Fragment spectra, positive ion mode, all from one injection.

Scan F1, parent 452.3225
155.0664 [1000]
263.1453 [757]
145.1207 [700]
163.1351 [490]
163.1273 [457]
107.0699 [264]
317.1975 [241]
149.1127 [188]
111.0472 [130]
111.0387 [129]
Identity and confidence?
Ion formula probably C22H46NO8+. Some main peaks are unassigned, so the spectrum may be mixed. Retention 58 s. Energy setting: 20.

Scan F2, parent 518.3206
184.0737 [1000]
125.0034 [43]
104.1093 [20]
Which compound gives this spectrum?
Probably LPC 18:3, C26H48NO7P, as [M+H]+. Estimated probability 0.85. Retention 80 s. Energy setting: 20.

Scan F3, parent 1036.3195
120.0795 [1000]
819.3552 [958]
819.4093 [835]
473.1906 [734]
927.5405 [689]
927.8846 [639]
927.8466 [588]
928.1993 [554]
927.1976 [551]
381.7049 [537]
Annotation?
Likely multiply charged ion. This ion alone may not settle the call. Estimated probability 0.90. The spectrum may be mixed. Retention 118 s. Energy setting: 20.

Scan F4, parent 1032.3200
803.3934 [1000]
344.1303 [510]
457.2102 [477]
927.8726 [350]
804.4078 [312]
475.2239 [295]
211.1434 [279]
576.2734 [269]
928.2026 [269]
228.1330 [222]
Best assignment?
Likely multiply charged ion. This ion alone may not settle the call. Estimated probability 0.90. The spectrum may be mixed. Retention 125 s. Energy setting: 20.

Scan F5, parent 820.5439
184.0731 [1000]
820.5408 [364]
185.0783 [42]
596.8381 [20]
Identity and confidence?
Probably PC 38:7;O, C46H78NO9P, as [M+H]+. Estimated probability 0.81. Retention 158 s. Energy setting: 20.

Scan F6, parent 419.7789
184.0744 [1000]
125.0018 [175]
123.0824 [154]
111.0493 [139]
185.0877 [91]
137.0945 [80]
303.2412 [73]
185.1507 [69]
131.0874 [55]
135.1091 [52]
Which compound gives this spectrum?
Likely multiply charged ion. This ion alone may not settle the call. Estimated probability 0.90. Retention 159 s. Energy setting: 20.

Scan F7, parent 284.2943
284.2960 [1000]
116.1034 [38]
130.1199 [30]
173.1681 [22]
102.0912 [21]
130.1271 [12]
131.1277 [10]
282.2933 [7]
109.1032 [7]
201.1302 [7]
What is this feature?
Ion formula probably C18H38NO+. Retention 169 s. Energy setting: 20.

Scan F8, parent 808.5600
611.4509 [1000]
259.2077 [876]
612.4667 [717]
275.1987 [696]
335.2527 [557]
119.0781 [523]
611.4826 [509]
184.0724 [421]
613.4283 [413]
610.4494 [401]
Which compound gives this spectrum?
No formula scored well. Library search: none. Retention 180 s. Energy setting: 20.

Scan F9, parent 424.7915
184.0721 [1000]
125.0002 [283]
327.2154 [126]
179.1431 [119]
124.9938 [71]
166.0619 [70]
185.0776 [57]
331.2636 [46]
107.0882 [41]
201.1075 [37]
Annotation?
Likely multiply charged ion. This ion alone may not settle the call. Estimated probability 0.90. Retention 191 s. Energy setting: 20.

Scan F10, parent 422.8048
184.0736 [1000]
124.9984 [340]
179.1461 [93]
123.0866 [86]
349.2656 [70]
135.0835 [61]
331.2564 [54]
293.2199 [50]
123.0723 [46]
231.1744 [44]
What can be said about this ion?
Likely multiply charged ion. This ion alone may not settle the call. Estimated probability 0.90. Retention 194 s. Energy setting: 20.

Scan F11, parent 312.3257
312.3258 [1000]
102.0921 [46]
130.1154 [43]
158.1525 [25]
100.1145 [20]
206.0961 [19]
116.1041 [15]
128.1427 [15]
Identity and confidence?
Ion formula probably C20H42NO+. Retention 197 s. Energy setting: 20.

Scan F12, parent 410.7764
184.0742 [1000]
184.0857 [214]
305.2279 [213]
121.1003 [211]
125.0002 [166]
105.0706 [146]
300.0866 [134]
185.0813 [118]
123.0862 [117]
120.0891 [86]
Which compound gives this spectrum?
Likely multiply charged ion. This ion alone may not settle the call. Estimated probability 0.90. Retention 211 s. Energy setting: 20.

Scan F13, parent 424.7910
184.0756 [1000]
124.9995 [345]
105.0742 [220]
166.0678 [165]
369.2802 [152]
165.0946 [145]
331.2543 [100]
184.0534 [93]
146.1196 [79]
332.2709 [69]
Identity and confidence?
Likely multiply charged ion. This ion alone may not settle the call. Estimated probability 0.90. Retention 226 s. Energy setting: 20.

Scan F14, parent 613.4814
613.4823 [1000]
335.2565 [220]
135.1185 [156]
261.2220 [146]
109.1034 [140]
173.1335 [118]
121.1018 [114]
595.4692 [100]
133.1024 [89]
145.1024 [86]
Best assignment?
Mass differences fit H2O to 595.4692. Likely formula C39H64O5 ([M+H]+, ion C39H65O5+). Estimated probability 0.95. Retention 227 s. Energy setting: 20.

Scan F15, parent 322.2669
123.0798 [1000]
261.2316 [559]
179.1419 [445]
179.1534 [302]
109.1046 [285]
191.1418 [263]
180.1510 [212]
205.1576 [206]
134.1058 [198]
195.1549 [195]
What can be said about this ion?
Likely multiply charged ion. This ion alone may not settle the call. Estimated probability 0.90. Retention 247 s. Energy setting: 20.

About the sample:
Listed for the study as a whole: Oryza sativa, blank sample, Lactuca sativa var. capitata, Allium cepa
MS platform: Waters Xevo G2 Q-Tof
Sample: growth med: soil (promix and vermiculite); tissue: leaf, stem; cultivar: Hakujugemu
Study: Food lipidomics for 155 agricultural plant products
